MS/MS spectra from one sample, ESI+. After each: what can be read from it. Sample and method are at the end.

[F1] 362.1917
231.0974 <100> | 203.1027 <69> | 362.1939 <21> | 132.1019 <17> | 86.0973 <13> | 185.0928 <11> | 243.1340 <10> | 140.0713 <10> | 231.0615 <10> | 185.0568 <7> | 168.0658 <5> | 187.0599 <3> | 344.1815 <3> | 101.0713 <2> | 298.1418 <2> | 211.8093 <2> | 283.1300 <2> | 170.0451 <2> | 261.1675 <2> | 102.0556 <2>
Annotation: Low-mass fragments fit 140.0713 C7H10NO2+. No confident formula. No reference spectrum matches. tR 135 s.

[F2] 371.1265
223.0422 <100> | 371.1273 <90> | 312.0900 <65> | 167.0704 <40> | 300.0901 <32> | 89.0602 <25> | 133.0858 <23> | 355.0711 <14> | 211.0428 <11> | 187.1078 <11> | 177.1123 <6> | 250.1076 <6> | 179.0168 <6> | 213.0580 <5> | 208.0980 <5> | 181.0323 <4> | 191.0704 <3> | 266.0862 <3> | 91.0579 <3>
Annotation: Low-mass fragments fit 89.0602 C4H9O2+. Possible markers: 89.0602 (polyethylene glycol unit). No confident formula. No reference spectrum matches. tR 94 s.

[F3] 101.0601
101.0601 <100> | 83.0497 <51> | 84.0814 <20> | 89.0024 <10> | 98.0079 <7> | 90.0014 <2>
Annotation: Low-mass fragments fit 83.0497 C5H7O+. No confident formula. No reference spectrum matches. tR 91 s.

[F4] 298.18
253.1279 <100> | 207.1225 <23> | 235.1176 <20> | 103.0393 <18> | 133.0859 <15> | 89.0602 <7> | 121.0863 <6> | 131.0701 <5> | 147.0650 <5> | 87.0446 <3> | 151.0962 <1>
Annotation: Low-mass fragments fit 121.0863 C5H13O3+, 89.0602 C4H9O2+. No confident formula. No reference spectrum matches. tR 108 s.

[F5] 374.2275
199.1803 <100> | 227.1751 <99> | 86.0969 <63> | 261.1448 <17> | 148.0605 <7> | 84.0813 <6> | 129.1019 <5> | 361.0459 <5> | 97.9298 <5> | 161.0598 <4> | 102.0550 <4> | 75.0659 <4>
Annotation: Low-mass fragments fit 86.0969 C5H12N+, 84.0813 C5H10N+. Possible markers: 86.0969 (leucine or isoleucine immonium). No confident formula. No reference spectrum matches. tR 133 s.

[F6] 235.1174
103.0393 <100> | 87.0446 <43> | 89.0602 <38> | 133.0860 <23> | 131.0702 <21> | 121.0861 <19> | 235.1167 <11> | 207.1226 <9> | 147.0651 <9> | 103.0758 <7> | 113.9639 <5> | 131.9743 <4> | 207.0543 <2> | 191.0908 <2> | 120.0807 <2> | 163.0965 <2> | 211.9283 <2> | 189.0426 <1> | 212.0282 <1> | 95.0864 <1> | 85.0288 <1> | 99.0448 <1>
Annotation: Low-mass fragments fit 121.0861 C5H13O3+, 103.0758 C5H11O2+, 103.0393 C4H7O3+, 89.0602 C4H9O2+, 87.0446 C4H7O2+. Possible markers: 89.0602 (polyethylene glycol unit). No confident formula. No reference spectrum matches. tR 97 s.

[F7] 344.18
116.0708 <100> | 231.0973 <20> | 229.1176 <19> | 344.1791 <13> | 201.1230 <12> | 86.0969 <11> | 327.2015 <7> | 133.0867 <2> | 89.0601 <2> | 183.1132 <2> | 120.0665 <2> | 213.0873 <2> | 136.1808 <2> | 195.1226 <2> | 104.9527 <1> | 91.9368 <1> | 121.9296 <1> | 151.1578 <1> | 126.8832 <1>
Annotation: Low-mass fragments fit 116.0708 C5H10NO2+, 86.0969 C5H12N+. No confident formula. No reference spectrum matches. tR 96 s.

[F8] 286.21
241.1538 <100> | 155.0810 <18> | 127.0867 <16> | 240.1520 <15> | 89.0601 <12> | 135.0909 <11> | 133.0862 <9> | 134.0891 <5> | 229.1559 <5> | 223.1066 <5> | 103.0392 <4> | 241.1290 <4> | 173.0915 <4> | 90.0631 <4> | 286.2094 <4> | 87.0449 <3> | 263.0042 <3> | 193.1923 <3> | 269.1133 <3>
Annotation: Low-mass fragments fit 89.0601 C4H9O2+. No confident formula. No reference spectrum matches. tR 119 s.

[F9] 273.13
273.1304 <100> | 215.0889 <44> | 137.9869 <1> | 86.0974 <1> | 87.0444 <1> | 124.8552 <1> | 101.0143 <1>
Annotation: No confident formula. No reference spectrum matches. tR 134 s.

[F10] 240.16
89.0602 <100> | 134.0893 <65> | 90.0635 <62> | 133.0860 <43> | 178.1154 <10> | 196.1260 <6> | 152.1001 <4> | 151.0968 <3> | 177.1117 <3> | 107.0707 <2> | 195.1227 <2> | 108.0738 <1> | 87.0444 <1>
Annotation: Low-mass fragments fit 89.0602 C4H9O2+. Possible markers: 89.0602 (polyethylene glycol unit). No confident formula. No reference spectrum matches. tR 108 s.

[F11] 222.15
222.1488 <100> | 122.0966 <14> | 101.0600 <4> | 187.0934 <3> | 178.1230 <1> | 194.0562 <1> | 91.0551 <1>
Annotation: Low-mass fragments fit 122.0966 C8H12N+, 101.0600 C5H9O2+. No confident formula. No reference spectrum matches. tR 136 s.

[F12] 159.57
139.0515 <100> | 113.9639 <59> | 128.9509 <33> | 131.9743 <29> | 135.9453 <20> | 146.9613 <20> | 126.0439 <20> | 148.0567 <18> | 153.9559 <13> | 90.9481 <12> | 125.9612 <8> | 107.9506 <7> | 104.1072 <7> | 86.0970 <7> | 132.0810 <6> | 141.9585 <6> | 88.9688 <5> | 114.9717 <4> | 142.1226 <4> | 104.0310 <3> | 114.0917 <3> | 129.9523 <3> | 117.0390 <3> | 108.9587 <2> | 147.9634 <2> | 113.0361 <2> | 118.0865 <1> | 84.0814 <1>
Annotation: No confident formula. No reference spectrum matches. tR 107 s.

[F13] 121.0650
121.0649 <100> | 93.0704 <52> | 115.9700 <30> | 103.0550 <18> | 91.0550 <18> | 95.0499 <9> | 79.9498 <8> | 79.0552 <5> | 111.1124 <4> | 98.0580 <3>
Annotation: Low-mass fragments fit 103.0550 C8H7+, 95.0499 C6H7O+, 93.0704 C7H9+, 91.0550 C7H7+. Possible markers: 91.0550 (benzyl or tropylium). No confident formula. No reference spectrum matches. tR 135 s.

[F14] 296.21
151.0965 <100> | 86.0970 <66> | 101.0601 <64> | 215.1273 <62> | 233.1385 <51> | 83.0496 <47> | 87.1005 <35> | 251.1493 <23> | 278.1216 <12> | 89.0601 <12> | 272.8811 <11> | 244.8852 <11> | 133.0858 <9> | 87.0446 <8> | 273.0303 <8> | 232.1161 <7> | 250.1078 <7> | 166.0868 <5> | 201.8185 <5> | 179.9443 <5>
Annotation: Low-mass fragments fit 89.0601 C4H9O2+, 87.0446 C4H7O2+, 86.0970 C5H12N+, 83.0496 C5H7O+. Possible markers: 86.0970 (leucine or isoleucine immonium). No confident formula. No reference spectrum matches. tR 131 s.

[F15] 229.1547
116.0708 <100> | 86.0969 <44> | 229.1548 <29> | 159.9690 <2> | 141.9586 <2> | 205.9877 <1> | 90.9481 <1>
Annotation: Low-mass fragments fit 116.0708 C5H10NO2+, 86.0969 C5H12N+. Possible markers: 86.0969 (leucine or isoleucine immonium). No confident formula. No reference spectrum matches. tR 128 s.

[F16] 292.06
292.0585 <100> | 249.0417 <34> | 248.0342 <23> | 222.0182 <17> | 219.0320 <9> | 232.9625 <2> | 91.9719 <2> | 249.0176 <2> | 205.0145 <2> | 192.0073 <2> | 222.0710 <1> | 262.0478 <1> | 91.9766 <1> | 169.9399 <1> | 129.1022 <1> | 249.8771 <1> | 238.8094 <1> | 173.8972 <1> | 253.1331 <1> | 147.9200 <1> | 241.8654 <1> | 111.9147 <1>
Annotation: No confident formula. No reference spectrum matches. tR 110 s.

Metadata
Sample origin: Homo sapiens
Acquired on: Q Exactive
Material: feces
Method: Q Exactive
Data set: AMG SeedGrant
Keywords: fecal, American gut, uk gut
